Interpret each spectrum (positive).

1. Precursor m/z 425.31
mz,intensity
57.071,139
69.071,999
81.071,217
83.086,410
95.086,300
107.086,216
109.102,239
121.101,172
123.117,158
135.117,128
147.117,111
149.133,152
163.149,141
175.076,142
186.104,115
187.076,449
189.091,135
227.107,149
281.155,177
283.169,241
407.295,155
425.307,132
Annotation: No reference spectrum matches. Formula: undetermined. Fragments with one fitting formula: 163.149 C12H19+, 149.133 C11H17+, 147.117 C11H15+, 135.117 C10H15+, 123.117 C9H15+, 121.101 C9H13+, 109.102 C8H13+, 107.086 C8H11+, 95.086 C7H11+. Elutes at 3517 s.

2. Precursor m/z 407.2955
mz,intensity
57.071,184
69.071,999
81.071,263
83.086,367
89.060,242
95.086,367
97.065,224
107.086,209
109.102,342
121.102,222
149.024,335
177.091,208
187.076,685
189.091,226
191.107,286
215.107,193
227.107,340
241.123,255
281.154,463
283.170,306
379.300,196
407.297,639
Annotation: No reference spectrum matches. Formula: undetermined. Fragments with one fitting formula: 121.102 C9H13+, 109.102 C8H13+, 107.086 C8H11+, 97.065 C6H9O+, 95.086 C7H11+, 89.060 C4H9O2+. Possible markers: 89.060 (polyethylene glycol unit). Elutes at 3519 s.

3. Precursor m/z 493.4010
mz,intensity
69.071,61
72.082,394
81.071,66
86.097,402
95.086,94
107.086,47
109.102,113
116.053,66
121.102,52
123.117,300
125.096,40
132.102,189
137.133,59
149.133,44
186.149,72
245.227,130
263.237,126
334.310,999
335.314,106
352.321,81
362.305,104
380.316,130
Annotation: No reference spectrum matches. Formula: undetermined. Fragments with one fitting formula: 137.133 C10H17+, 132.102 C6H14NO2+, 123.117 C9H15+, 121.102 C9H13+, 109.102 C8H13+, 95.086 C7H11+. Elutes at 3521 s.

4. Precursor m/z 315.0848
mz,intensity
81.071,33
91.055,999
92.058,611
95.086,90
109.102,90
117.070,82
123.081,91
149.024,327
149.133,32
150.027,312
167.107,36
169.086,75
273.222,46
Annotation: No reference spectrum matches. Formula: undetermined. Fragments with one fitting formula: 123.081 C8H11O+, 117.070 C9H9+, 109.102 C8H13+, 95.086 C7H11+. Elutes at 3522 s.

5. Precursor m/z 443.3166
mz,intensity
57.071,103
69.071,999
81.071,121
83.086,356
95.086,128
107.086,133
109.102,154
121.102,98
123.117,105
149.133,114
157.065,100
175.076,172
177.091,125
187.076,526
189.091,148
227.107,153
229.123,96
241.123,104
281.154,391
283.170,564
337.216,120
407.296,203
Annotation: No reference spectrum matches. Formula: undetermined. Fragments with one fitting formula: 149.133 C11H17+, 123.117 C9H15+, 121.102 C9H13+, 109.102 C8H13+, 107.086 C8H11+, 95.086 C7H11+. Elutes at 3523 s.

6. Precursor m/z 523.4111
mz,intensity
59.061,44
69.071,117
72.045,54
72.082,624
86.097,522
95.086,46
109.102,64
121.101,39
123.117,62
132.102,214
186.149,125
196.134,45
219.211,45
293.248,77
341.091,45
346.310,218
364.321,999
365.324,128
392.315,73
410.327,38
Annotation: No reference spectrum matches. Formula: undetermined. Fragments with one fitting formula: 132.102 C6H14NO2+, 123.117 C9H15+, 109.102 C8H13+, 86.097 C5H12N+. Possible markers: 86.097 (leucine or isoleucine immonium). Elutes at 3525 s.

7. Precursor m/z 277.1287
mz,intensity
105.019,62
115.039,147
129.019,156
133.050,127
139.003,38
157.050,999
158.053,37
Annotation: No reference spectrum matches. Formula: undetermined. Fragments with one fitting formula: 157.050 C7H9O4+, 133.050 C5H9O4+, 129.019 C5H5O4+, 115.039 C5H7O3+, 105.019 C3H5O4+. Elutes at 3526 s.

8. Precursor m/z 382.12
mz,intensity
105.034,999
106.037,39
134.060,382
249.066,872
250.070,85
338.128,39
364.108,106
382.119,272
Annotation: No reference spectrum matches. Formula: undetermined. Elutes at 3527 s.

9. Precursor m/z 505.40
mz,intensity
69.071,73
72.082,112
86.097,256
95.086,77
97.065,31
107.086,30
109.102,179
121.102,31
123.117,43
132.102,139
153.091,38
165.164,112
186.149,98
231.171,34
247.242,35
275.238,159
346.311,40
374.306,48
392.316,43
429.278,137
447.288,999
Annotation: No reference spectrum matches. Formula: undetermined. Fragments with one fitting formula: 165.164 C12H21+, 132.102 C6H14NO2+, 109.102 C8H13+, 95.086 C7H11+. Elutes at 3528 s.

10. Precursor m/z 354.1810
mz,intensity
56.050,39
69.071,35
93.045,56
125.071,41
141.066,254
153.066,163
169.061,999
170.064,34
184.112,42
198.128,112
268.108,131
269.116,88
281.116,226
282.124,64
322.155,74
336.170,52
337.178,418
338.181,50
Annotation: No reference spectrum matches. Formula: undetermined. Fragments with one fitting formula: 169.061 C7H9N2O3+, 153.066 C7H9N2O2+, 141.066 C6H9N2O2+, 93.045 C5H5N2+. Elutes at 3529 s.

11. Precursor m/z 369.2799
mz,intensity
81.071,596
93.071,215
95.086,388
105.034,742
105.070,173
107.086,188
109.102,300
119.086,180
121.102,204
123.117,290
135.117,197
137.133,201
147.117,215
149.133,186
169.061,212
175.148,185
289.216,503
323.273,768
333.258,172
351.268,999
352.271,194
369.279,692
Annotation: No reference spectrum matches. Formula: undetermined. Fragments with one fitting formula: 169.061 C7H9N2O3+, 149.133 C11H17+, 147.117 C11H15+, 137.133 C10H17+, 135.117 C10H15+, 123.117 C9H15+, 121.102 C9H13+, 119.086 C9H11+, 109.102 C8H13+, 107.086 C8H11+, 105.070 C8H9+, 95.086 C7H11+, 93.071 C7H9+. Elutes at 3532 s.

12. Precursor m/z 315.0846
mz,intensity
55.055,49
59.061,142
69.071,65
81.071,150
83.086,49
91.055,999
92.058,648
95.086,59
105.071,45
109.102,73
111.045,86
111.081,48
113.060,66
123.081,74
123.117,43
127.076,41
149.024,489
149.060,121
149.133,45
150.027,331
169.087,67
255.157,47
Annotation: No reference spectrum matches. Formula: undetermined. Fragments with one fitting formula: 169.087 C9H13O3+, 123.081 C8H11O+, 113.060 C6H9O2+, 111.045 C6H7O2+, 109.102 C8H13+. Elutes at 3564 s.

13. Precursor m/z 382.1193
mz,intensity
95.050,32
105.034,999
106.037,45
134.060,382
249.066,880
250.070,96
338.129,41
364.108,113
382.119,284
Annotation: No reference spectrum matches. Formula: undetermined. Elutes at 3568 s.

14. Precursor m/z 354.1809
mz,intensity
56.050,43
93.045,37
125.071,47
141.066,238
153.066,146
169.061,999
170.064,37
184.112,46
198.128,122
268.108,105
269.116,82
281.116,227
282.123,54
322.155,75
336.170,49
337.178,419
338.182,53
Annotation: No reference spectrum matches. Formula: undetermined. Fragments with one fitting formula: 169.061 C7H9N2O3+, 153.066 C7H9N2O2+, 141.066 C6H9N2O2+. Elutes at 3570 s.

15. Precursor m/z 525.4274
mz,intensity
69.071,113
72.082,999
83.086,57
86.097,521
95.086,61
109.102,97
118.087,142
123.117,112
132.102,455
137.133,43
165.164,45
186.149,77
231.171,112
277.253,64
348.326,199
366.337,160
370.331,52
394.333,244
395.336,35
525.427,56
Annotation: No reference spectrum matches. Formula: undetermined. Fragments with one fitting formula: 132.102 C6H14NO2+, 123.117 C9H15+, 118.087 C5H12NO2+, 109.102 C8H13+, 95.086 C7H11+. Elutes at 3571 s.

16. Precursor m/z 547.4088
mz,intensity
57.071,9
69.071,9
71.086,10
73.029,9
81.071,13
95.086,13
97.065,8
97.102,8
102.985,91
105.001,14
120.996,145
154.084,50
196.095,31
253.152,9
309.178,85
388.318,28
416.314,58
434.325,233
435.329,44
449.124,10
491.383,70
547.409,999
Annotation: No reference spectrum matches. Formula: undetermined. Fragments with one fitting formula: 95.086 C7H11+, 81.071 C6H9+. Elutes at 3577 s.

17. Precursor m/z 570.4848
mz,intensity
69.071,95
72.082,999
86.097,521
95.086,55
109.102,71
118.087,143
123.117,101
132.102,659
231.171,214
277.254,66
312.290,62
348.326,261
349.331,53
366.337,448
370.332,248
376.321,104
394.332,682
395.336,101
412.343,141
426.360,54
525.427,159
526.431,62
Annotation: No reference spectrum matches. Formula: undetermined. Fragments with one fitting formula: 132.102 C6H14NO2+, 123.117 C9H15+, 118.087 C5H12NO2+, 109.102 C8H13+, 95.086 C7H11+. Elutes at 3577 s.

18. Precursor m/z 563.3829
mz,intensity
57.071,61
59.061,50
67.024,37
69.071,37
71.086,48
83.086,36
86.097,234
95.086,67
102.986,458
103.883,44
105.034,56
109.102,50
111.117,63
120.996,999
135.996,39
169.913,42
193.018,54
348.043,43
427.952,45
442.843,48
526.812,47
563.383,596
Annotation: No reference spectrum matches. Formula: undetermined. Fragments with one fitting formula: 111.117 C8H15+, 109.102 C8H13+, 95.086 C7H11+. Elutes at 3579 s.

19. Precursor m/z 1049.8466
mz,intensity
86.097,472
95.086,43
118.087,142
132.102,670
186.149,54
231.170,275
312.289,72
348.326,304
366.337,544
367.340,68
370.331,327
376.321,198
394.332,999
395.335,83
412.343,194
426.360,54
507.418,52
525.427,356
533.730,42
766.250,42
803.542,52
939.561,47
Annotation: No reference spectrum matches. Formula: undetermined. Fragments with one fitting formula: 132.102 C6H14NO2+, 118.087 C5H12NO2+, 86.097 C5H12N+. Possible markers: 86.097 (leucine or isoleucine immonium). Elutes at 3585 s.

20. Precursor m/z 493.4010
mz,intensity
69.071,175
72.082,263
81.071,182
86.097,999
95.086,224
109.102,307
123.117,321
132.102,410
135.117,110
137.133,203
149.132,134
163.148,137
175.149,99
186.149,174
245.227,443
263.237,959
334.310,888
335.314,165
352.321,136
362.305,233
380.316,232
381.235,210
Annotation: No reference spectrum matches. Formula: undetermined. Fragments with one fitting formula: 163.148 C12H19+, 149.132 C11H17+, 137.133 C10H17+, 135.117 C10H15+, 132.102 C6H14NO2+, 123.117 C9H15+, 109.102 C8H13+, 95.086 C7H11+. Elutes at 3589 s.

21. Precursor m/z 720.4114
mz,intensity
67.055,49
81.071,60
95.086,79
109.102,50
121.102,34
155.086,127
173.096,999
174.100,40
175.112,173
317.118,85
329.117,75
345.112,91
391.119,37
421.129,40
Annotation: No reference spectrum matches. Formula: undetermined. Fragments with one fitting formula: 155.086 C12H11+, 95.086 C7H11+. Elutes at 3594 s.

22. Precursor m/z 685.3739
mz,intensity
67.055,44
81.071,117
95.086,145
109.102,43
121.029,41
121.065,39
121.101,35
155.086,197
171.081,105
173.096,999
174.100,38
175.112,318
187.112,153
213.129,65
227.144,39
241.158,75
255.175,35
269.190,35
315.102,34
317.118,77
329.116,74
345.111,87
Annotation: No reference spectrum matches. Formula: undetermined. Fragments with one fitting formula: 155.086 C12H11+, 95.086 C7H11+. Elutes at 3598 s.

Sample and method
Species: Aspergillus terreus
Instrument: Q Exactive
Project: FAC-MS A terreus
